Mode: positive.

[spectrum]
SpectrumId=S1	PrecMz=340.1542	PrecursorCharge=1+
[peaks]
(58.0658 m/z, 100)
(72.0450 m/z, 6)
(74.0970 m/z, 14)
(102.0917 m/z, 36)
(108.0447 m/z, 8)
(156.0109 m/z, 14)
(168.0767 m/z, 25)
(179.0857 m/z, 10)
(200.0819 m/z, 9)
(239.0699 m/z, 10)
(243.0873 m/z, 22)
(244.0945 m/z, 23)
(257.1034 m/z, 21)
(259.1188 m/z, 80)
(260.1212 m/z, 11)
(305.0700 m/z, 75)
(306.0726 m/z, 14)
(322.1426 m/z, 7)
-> Low-mass fragments fit 168.0767 C7H10N3O2+, 108.0447 C6H6NO+, 102.0917 C5H12NO+, 74.0970 C4H12N+, 72.0450 C3H6NO+. Retention 2.3 min.

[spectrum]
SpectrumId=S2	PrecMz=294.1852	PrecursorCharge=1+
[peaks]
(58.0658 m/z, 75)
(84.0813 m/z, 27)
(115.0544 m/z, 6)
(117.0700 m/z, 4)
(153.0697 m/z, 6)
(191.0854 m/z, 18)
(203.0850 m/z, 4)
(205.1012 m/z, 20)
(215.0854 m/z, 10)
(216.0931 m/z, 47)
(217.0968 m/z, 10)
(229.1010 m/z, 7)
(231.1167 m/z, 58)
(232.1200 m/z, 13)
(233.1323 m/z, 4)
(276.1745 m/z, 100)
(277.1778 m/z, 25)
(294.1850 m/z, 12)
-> [M+H]+ of C20H23NO, probably E-10-Hydroxyamitriptyline, CN(C)CCC=C1c2ccccc2CC(O)c2ccccc21. Likely class: Dibenzocycloheptenes. Retention 2.3 min.
Ranked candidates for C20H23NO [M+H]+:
E-10-Hydroxyamitriptyline, CN(C)CCC=C1c2ccccc2CC(O)c2ccccc21 (73%)
CN(C)CCCC1(O)c2ccccc2C=Cc2ccccc21 (5%)
something else (22%)
Assigned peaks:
58.0658 C3H8N+ dimethyliminium
84.0813 C5H10N+
115.0544 C9H7+
117.0700 C9H9+
153.0697 C12H9+
191.0854 C15H11+
205.1012 C16H13+ (C4H11NO lost)
216.0931 C17H12+•
231.1167 C18H15+ (C2H9NO lost)
233.1323 C18H17+ (C2H7NO lost)
276.1745 C20H22N+ (H2O lost)
294.1850 C20H24NO+ precursor

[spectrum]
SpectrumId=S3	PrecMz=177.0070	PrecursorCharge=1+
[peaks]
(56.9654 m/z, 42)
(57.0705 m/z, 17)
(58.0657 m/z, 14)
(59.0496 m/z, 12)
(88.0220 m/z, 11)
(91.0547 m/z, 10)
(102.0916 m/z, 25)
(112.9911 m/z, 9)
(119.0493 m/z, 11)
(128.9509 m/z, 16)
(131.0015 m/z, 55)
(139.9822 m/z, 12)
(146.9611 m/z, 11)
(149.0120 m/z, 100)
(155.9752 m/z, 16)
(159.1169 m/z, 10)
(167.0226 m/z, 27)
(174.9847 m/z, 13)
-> Precursor loses CO to 149.0120, CH2O2 to 131.0015. Retention 2.3 min.

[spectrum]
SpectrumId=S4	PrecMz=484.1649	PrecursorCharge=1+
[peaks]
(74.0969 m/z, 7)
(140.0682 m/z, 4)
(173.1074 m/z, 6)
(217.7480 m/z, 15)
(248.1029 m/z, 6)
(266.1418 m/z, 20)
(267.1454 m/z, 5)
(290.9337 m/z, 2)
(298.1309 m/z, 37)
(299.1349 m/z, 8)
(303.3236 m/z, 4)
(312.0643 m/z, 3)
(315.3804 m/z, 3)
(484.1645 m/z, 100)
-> Low-mass fragments fit 173.1074 C11H13N2+, 74.0969 C4H12N+. Retention 2.3 min.

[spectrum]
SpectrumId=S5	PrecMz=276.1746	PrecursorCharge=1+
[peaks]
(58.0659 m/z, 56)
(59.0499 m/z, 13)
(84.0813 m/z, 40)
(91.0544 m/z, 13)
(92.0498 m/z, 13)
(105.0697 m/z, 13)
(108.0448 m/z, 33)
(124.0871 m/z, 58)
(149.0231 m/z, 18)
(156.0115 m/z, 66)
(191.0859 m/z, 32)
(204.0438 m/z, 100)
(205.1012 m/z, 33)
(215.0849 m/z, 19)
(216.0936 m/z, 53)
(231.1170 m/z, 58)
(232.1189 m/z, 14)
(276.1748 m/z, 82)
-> C20H22N+; most likely C20H21N as [M+H]+. No structure assigned. Retention 2.4 min.

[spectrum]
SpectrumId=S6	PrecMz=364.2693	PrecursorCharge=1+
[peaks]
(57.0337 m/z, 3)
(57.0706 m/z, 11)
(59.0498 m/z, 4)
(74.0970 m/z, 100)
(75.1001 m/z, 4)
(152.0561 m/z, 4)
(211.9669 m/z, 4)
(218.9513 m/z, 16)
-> Tentative composition C18H38NO6+. Retention 2.4 min.
Assigned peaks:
57.0706 C4H9+
74.0970 C4H12N+
152.0561 C4H10NO5+

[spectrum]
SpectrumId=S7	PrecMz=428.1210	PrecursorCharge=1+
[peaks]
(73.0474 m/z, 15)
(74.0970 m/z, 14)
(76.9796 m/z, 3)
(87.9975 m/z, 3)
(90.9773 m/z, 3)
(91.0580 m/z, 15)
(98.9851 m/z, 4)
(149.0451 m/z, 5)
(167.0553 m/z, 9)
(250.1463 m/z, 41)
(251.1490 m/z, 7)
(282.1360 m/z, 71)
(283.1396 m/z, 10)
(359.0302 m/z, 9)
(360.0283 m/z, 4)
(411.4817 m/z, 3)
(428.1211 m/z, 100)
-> Low-mass fragments fit 149.0451 C5H9O5+, 74.0970 C4H12N+. Candidate ion formulas, none certain: C13H29NNaO9P2+ 0.25. Retention 2.4 min.

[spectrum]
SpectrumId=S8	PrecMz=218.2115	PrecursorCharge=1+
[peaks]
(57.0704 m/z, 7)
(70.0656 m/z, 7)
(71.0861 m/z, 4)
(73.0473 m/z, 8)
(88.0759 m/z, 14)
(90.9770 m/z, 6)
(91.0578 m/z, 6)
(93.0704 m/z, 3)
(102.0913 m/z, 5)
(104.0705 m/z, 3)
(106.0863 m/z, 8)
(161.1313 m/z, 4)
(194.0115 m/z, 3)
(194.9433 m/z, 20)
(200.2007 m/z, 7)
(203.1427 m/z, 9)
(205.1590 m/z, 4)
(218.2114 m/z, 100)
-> The ion is C12H28NO2+. Retention 2.4 min.

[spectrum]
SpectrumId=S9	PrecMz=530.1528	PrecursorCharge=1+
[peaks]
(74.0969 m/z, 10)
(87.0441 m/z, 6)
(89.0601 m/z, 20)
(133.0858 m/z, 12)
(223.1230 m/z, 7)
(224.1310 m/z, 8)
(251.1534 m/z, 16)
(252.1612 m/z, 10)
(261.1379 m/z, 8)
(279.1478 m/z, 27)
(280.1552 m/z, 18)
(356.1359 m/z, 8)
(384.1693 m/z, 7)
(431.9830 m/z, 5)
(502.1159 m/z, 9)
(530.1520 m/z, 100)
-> Low-mass fragments fit 133.0858 C6H13O3+, 89.0601 C4H9O2+, 87.0441 C4H7O2+, 74.0969 C4H12N+. Commonly read as 133.0858 (polyethylene glycol unit), 89.0601 (polyethylene glycol unit), though other structures fit. Retention 2.4 min.

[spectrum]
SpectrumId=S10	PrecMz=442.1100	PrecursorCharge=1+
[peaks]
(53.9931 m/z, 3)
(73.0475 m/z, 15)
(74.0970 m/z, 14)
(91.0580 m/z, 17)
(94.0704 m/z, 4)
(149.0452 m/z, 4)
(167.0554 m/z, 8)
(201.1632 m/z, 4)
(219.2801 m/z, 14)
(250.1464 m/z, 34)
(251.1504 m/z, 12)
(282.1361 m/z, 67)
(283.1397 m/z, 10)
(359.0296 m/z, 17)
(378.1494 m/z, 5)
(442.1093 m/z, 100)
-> Low-mass fragments fit 149.0452 C5H9O5+, 74.0970 C4H12N+. Retention 2.4 min.

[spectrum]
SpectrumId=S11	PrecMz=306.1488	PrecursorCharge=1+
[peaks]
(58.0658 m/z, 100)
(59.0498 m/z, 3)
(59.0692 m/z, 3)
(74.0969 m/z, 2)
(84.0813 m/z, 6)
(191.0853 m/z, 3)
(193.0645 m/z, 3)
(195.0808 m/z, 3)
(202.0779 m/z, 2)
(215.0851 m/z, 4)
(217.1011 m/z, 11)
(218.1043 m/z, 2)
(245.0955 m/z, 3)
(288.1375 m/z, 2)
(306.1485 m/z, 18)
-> Tentative composition C20H20NO2+. Retention 2.4 min.
Assigned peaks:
58.0658 C3H8N+
84.0813 C5H10N+
215.0851 C17H11+ (C3H9NO2 lost)
217.1011 C17H13+ (C3H7NO2 lost)
306.1485 C20H20NO2+ precursor

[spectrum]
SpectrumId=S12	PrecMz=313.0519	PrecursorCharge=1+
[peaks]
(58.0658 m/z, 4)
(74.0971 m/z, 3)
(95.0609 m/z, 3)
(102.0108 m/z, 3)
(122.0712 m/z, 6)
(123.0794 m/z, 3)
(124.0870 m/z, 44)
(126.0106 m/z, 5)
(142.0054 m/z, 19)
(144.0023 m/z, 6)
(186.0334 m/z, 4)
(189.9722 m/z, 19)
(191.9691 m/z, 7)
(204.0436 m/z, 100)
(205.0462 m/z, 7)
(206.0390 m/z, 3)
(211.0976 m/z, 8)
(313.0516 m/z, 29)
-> The ion is C12H14ClN4O2S+. Retention 2.5 min.

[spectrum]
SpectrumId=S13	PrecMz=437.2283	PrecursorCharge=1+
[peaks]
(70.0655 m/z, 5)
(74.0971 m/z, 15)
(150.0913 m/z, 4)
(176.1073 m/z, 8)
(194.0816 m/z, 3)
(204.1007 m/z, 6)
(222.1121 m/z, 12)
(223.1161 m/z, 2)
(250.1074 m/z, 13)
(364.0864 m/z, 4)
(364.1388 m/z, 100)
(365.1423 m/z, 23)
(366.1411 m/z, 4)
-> Low-mass fragments fit 74.0971 C4H12N+, 70.0655 C4H8N+. Retention 2.5 min.

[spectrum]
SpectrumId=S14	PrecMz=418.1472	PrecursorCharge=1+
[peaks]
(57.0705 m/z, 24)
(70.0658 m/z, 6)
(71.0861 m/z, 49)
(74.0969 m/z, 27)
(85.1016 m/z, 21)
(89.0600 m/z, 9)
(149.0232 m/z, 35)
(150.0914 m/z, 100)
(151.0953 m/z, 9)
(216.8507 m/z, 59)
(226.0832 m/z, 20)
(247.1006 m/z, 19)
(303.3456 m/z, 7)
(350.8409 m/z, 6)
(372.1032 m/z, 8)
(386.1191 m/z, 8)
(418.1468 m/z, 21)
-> Low-mass fragments fit 150.0914 C9H12NO+, 89.0600 C4H9O2+, 85.1016 C6H13+, 74.0969 C4H12N+, 71.0861 C5H11+. Retention 2.6 min.

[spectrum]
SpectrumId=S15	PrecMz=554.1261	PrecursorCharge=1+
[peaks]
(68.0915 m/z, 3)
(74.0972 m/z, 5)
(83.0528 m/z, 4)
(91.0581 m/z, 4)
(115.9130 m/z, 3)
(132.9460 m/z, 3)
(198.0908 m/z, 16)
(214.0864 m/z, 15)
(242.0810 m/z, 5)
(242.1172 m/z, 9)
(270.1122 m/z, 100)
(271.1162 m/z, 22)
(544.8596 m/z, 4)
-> Candidate ion formulas, none certain: C23H28N3O9S2+ 0.25. Retention 2.6 min.

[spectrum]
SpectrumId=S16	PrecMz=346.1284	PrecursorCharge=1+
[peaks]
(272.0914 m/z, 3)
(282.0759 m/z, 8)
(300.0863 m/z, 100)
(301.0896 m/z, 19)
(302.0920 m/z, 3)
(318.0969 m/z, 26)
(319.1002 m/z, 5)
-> The ion is C18H20NO6+. Retention 2.7 min.

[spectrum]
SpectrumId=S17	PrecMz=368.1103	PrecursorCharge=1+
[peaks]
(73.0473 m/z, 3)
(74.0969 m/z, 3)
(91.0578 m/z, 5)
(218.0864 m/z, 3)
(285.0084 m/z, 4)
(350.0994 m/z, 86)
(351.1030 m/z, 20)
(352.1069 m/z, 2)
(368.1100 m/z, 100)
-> The ion is C18H19NNaO6+. Another ion of the same compound would help confirm this. Retention 2.7 min.

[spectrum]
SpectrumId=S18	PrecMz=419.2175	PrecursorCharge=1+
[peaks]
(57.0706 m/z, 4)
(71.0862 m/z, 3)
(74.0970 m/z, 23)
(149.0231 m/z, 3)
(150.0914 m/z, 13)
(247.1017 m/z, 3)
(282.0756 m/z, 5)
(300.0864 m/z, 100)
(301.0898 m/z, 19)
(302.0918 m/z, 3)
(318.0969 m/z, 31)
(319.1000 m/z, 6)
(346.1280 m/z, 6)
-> Low-mass fragments fit 150.0914 C9H12NO+, 74.0970 C4H12N+. Retention 2.7 min.

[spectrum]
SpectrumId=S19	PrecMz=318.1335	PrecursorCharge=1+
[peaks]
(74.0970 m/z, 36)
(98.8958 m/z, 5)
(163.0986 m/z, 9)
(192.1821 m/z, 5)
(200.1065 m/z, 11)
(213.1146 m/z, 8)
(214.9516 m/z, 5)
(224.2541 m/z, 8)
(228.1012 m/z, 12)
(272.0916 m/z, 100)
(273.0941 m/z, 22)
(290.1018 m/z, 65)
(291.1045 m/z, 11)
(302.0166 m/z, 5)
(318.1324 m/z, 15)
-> Precursor loses C2H6O to 272.0916. Low-mass fragments fit 163.0986 C8H11N4+, 74.0970 C4H12N+. Retention 2.7 min.

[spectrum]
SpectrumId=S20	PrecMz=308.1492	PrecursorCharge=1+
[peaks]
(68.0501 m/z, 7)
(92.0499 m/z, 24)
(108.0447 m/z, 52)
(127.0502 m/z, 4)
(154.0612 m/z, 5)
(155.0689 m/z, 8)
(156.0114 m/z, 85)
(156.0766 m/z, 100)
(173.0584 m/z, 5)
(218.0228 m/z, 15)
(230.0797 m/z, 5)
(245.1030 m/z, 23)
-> Low-mass fragments fit 108.0447 C6H6NO+, 92.0499 C6H6N+, 68.0501 C4H6N+. Retention 2.7 min.

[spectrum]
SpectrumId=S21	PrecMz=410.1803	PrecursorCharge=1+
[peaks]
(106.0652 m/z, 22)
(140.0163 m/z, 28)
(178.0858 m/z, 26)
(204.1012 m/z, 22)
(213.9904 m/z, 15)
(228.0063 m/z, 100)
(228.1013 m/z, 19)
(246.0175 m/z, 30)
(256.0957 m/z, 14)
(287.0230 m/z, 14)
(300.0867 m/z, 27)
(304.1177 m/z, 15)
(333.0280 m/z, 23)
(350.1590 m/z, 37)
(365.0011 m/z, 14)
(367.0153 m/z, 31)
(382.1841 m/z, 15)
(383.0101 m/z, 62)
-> Precursor loses C2H4O2 to 350.1590. Low-mass fragments fit 106.0652 C7H8N+. Retention 2.7 min.

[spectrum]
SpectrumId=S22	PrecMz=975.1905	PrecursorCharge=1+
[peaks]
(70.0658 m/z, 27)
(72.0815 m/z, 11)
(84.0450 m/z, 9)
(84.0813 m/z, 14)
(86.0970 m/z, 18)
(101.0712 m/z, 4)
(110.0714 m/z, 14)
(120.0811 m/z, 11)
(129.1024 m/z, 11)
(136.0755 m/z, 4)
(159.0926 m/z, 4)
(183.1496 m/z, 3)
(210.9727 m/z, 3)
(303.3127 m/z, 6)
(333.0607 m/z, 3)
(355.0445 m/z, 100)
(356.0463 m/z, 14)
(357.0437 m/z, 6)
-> Low-mass fragments fit 129.1024 C6H13N2O+, 120.0811 C8H10N+, 110.0714 C5H8N3+, 86.0970 C5H12N+, 84.0813 C5H10N+, 84.0450 C4H6NO+, 70.0658 C4H8N+. Commonly read as 86.0970 (leucine or isoleucine immonium), 70.0658 (proline immonium), though other structures fit. Retention 2.8 min.

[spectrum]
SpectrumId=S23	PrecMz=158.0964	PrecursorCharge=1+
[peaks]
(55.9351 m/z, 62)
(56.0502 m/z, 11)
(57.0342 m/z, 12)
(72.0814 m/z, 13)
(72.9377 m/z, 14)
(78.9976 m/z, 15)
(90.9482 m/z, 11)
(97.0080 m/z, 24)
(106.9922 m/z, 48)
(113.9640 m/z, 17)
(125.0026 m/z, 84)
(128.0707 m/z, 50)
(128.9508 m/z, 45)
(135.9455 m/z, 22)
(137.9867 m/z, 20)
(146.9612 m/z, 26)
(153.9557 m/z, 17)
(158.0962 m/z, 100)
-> Not annotated. Retention 2.8 min.

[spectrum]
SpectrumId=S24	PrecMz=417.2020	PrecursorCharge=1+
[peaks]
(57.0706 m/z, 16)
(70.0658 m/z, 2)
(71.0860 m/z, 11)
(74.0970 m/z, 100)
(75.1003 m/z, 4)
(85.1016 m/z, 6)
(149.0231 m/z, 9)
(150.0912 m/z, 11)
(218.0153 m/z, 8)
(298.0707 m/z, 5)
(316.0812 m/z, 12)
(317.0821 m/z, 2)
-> Low-mass fragments fit 85.1016 C6H13+, 74.0970 C4H12N+, 71.0860 C5H11+. Retention 2.9 min.

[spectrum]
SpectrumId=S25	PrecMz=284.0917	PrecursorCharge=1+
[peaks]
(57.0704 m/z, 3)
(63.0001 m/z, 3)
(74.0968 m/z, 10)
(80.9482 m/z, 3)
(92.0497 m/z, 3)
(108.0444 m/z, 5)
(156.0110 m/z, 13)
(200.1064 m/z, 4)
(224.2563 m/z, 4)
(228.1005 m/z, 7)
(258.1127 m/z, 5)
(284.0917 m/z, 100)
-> Low-mass fragments fit 108.0444 C6H6NO+, 92.0497 C6H6N+, 74.0968 C4H12N+, 57.0704 C4H9+. Retention 2.9 min.

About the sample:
Mass spectrometer: Q Exactive HF
Preparation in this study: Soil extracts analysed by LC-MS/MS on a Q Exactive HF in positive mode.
This injection: run type: pooled QC
Data set: Tuebingen Forest Soil Meta-Metabolome
